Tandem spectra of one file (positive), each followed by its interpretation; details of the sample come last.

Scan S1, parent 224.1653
(143.1075, 100) "C8H15O2+ (C5H7N lost)"
(134.0957, 49) "C9H12N+ (C4H10O2 lost)"
(224.1617, 40)
(206.1538, 37) "C13H20NO+ (H2O lost)"
(125.0967, 24) "C8H13O+ (C5H9NO lost)"
(97.0661, 8)
(135.0992, 8)
(159.1165, 8) "C12H15+ (CH7NO2 lost)"
(152.0760, 8)
(188.1299, 7)
(85.0577, 7)
(99.0454, 7)
(123.0779, 6)
(89.0607, 5)
(213.0962, 5)
(87.0367, 5)
(146.0953, 5)
(184.0901, 5)
(195.0845, 5)
(162.0331, 5)
(109.0626, 4)
(119.0750, 4)
(121.0622, 4)
(221.1174, 4)
(95.0480, 4)
(151.0918, 4)
(163.1168, 4)
(177.1032, 4)
(206.1153, 4)
(207.1569, 4)
(145.0950, 4)
(149.1337, 4)
(191.0942, 4)
(127.0611, 4)
(158.1013, 4)
(181.1624, 4)
C13H22NO2+; most likely C13H21NO2 as [M+H]+. No structure assigned. This scan alone may not settle the call. Retention 3.8 min.

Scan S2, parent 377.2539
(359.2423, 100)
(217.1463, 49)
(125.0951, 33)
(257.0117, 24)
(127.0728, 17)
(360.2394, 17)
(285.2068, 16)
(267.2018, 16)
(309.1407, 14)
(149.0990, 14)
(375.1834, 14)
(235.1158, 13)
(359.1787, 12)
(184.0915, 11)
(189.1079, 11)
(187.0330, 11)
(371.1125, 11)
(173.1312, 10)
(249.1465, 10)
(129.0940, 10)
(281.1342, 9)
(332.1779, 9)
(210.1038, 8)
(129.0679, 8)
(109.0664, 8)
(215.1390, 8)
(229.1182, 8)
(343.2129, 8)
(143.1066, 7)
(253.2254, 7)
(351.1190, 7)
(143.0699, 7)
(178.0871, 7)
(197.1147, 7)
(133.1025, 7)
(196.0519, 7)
Tentative composition C19H37O7+. This scan alone may not settle the call. Retention 3.8 min.

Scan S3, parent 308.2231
(308.2229, 100) "C18H30NO3+ (precursor)"
(290.2123, 26) "C18H28NO2+ (H2O lost)"
(293.2136, 8)
(211.1679, 6)
(291.2045, 6)
(123.1172, 5) "C9H15+"
(207.1438, 4)
(165.0919, 4) "C10H13O2+"
(123.0782, 3)
(179.1287, 3)
(149.0936, 3)
(262.2169, 3) "C17H28NO+ (CH2O2 lost)"
(289.1829, 3)
(163.1097, 3)
(275.1982, 3)
(121.0989, 2)
(257.1897, 2)
(291.1248, 2)
(189.1284, 2) "C13H17O+"
(245.1138, 2)
(306.1768, 2)
(127.0781, 2)
(125.0973, 2)
(253.1823, 2)
(193.1568, 2)
(192.1418, 2)
(215.0632, 2)
(266.1794, 2)
(211.1346, 2)
(165.1301, 2)
(178.1241, 2)
(193.1229, 2) "C12H17O2+"
(206.1603, 2)
(249.1725, 2)
(179.1089, 2)
(255.1799, 2)
C18H30NO3+; most likely C18H29NO3 as [M+H]+. No structure assigned. This scan alone may not settle the call. Retention 3.6 min.
Possible structures for C18H29NO3 [M+H]+ (probability): O=C(O)CC1(CN2CC3(CCCCC3)CC2=O)CCCCC1 (35%); not listed (65%)

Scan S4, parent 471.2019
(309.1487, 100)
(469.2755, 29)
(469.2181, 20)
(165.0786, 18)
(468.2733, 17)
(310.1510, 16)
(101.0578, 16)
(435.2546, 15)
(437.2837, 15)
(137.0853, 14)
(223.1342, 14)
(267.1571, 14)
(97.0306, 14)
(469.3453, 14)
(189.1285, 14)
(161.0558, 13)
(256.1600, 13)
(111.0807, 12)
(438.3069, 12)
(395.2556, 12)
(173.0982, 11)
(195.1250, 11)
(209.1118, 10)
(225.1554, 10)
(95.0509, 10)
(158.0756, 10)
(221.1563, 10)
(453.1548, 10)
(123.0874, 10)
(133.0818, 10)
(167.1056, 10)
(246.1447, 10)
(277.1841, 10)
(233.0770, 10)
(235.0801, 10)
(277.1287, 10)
Tentative composition C26H31O8+. Some main peaks are unassigned, so the spectrum may be mixed. Retention 3.8 min.

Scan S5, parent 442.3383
(425.3118, 100) "C21H45O8+ (NH3 lost)"
(117.0920, 78) "C6H13O2+"
(426.3174, 33)
(233.1743, 23) "C12H25O4+"
(409.2178, 20)
(175.1303, 20)
(115.0746, 17) "C6H11O2+"
(426.2594, 15)
(183.1030, 13)
(111.0795, 13)
(80.0530, 13)
(181.1232, 13) "C11H17O2+"
(125.0953, 12) "C8H13O+"
(189.0825, 11)
(440.2814, 11)
(442.3397, 11) "C21H48NO8+ (precursor)"
(407.2200, 11)
(367.2705, 11) "C18H39O7+ (C3H9NO lost)"
(137.0549, 10)
(217.1662, 10)
(440.2293, 10)
(391.2087, 10)
(135.0793, 9)
(206.1193, 9)
(426.2069, 9)
(267.1451, 9)
(343.1494, 9)
(131.0927, 9)
(157.0866, 9) "C8H13O3+"
(269.0611, 9)
(391.2490, 9)
(410.1336, 9)
(356.1544, 8)
(411.2951, 8) "C20H43O8+ (CH5N lost)"
(350.1923, 8)
(376.2102, 8)
Tentatively PPG (7), CC(O)COC(C)COC(C)COC(C)COC(C)COC(C)COC(C)CO (C21H44O8, [M+NH4]+). This scan alone may not settle the call. Retention 3.8 min.
Possible structures for C21H44O8 [M+NH4]+ (probability): PPG (7), CC(O)COC(C)COC(C)COC(C)COC(C)COC(C)COC(C)CO (52%); not listed (48%)

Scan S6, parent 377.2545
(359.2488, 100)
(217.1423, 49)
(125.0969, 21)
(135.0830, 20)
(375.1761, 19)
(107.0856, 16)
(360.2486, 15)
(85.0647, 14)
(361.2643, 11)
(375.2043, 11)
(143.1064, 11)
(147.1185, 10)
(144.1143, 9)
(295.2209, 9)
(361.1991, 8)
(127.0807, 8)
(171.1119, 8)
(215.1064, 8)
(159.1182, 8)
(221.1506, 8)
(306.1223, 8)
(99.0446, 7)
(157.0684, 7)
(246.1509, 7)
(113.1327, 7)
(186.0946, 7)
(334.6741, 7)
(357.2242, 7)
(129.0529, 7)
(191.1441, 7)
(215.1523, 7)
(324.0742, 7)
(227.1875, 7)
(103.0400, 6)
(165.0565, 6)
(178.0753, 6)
Tentative composition C19H37O7+. This scan alone may not settle the call. Retention 3.8 min.

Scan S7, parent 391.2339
(373.2224, 100) "C19H33O7+ (H2O lost)"
(231.1247, 28)
(245.1391, 27) "C12H21O5+"
(217.1436, 26) "C11H21O4+"
(355.2137, 24)
(389.1919, 21)
(175.0974, 14) "C8H15O4+"
(213.1134, 13)
(203.1290, 12) "C10H19O4+"
(262.1206, 11)
(389.2433, 10)
(374.2242, 10)
(83.0863, 9) "C6H11+"
(157.0859, 9) "C8H13O3+"
(227.1281, 8) "C12H19O4+"
(375.2383, 7)
(125.0979, 6)
(97.1024, 5)
(293.1662, 5)
(249.1319, 5)
(337.2008, 5) "C19H29O5+ (3 H2O lost)"
(129.0904, 4) "C7H13O2+"
(139.0787, 4)
(307.2047, 4)
(99.0438, 4)
(357.2149, 4)
(389.1450, 4)
(181.1249, 4)
(185.1019, 3)
(218.1475, 3)
(189.1090, 3)
(325.1799, 3)
Tentative composition C19H35O8+. Retention 3.8 min.

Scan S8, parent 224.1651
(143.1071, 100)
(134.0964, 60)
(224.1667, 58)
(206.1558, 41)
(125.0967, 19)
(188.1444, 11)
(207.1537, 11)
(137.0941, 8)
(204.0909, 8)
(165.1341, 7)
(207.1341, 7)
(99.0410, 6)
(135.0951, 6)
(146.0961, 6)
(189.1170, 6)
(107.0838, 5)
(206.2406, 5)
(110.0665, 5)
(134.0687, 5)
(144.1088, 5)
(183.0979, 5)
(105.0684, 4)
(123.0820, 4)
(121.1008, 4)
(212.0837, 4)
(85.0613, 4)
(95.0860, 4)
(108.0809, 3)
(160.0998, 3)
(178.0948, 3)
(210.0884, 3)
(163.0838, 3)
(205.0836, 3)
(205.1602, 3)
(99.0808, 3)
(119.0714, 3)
Neutral losses: H2O to 206.1558, 2 H2O to 188.1444. Small ions: 143.1071 C8H15O2+, 134.0964 C9H12N+, 125.0967 C8H13O+. Retention 3.8 min.

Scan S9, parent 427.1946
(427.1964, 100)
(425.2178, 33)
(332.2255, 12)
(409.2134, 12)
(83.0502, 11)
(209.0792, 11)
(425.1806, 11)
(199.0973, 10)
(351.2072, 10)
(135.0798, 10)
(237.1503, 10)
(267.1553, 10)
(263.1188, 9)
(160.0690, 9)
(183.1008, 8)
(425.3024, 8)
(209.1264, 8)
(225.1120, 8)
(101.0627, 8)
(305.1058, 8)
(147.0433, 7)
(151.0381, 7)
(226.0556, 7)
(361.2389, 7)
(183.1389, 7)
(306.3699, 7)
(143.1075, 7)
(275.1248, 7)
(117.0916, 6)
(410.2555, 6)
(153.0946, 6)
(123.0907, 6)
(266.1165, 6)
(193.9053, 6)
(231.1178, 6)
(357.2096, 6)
Tentative composition C19H32NaO9+. This ion alone may not settle the call. Retention 3.7 min.

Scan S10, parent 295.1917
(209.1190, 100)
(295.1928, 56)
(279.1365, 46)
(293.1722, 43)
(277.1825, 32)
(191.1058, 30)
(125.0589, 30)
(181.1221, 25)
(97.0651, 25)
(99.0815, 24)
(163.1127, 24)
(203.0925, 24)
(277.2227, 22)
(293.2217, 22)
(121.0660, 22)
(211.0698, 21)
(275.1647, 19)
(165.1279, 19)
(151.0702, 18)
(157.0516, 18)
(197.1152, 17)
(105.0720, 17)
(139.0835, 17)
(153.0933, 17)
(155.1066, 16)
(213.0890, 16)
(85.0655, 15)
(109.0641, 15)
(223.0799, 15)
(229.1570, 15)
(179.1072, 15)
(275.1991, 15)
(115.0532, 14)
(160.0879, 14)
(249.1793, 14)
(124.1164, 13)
Neutral losses: H2O to 277.1825. Small ions: 165.1279 C11H17O+, 155.1066 C9H15O2+, 97.0651 C6H9O+, 85.0655 C5H9O+. Retention 3.7 min.

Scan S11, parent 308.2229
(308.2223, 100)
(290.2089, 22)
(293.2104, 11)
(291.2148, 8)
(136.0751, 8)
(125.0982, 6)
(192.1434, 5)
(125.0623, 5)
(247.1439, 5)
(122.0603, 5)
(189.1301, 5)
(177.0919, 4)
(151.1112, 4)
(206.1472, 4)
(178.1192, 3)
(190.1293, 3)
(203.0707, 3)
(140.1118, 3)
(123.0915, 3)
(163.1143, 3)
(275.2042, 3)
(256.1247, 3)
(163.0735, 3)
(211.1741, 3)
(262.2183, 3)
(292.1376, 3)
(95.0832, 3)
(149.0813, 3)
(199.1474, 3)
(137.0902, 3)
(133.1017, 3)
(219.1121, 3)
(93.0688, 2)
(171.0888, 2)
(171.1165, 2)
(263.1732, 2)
Tentative composition C18H30NO3+. Retention 3.7 min.

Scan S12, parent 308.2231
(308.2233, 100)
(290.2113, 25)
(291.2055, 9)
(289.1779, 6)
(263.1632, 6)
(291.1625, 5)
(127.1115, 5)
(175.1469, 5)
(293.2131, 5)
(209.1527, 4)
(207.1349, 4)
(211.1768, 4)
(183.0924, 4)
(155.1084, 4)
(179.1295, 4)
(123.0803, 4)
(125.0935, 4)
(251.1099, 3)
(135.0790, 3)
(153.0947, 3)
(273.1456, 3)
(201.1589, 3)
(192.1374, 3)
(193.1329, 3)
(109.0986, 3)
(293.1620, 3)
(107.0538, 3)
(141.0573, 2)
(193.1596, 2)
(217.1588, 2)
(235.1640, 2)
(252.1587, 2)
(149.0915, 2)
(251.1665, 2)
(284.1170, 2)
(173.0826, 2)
Ion formula C18H30NO3+; adduct and structure open. This scan alone may not settle the call. Retention 3.6 min.

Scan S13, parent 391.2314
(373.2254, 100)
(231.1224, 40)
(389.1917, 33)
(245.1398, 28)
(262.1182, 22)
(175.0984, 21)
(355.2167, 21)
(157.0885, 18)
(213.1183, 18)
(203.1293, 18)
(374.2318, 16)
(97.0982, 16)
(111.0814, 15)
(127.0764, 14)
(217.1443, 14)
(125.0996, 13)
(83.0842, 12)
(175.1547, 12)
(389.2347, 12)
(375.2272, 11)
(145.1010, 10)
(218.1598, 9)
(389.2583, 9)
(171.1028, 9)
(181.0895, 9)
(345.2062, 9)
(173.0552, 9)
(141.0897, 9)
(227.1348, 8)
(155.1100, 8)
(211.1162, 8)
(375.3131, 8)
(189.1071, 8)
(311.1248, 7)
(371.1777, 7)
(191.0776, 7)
Tentative composition C19H35O8+. This scan alone may not settle the call. Retention 3.7 min.

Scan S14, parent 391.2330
(373.2229, 100) "C19H33O7+ (H2O lost)"
(355.2124, 24) "C19H31O6+ (2 H2O lost)"
(374.2269, 21)
(389.1937, 20)
(231.1229, 18) "C11H19O5+"
(227.1299, 17)
(245.1415, 16)
(203.1262, 14)
(217.1431, 10) "C11H21O4+"
(125.0978, 8)
(213.1125, 8) "C11H17O4+"
(189.1135, 7)
(157.0871, 6)
(262.1235, 5)
(111.0787, 5)
(143.1082, 5)
(171.1039, 4)
(356.2193, 4)
(246.1440, 4)
(163.1110, 3)
(129.0975, 3)
(109.1034, 3)
(127.1119, 3)
(228.1290, 3)
(389.2489, 3)
(291.2116, 3)
Tentative composition C19H35O8+. This scan alone may not settle the call. Retention 3.8 min.
Possible structures for C19H34O8 [M+H]+ (probability): CCC(CC(C)C(=O)OCC(O)COC(=O)CCCCCCO)C(=O)OC (13%); not listed (87%)

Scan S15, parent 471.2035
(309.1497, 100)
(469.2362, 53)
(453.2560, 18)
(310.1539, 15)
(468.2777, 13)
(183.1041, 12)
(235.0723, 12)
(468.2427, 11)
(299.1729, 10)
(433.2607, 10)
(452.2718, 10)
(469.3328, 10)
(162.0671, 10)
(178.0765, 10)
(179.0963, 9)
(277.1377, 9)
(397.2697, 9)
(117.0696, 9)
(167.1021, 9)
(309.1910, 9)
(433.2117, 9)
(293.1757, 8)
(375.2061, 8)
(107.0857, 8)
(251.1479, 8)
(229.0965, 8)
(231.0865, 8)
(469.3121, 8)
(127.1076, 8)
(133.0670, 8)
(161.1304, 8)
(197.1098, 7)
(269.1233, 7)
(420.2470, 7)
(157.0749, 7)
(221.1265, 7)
Ion formula C26H31O8+; adduct and structure open. This scan alone may not settle the call. Retention 3.8 min.

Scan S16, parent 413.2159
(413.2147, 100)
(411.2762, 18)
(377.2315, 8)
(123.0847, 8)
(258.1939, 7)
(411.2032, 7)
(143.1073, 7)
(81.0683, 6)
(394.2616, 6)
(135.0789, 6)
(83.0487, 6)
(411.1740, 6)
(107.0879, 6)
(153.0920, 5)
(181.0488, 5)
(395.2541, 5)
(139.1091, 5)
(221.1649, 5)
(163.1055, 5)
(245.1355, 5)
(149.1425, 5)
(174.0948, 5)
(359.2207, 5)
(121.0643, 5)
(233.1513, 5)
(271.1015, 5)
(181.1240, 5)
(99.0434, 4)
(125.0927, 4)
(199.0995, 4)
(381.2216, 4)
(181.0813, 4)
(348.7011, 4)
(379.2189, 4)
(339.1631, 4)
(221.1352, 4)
Small ions: 143.1073 C8H15O2+. Retention 3.8 min.
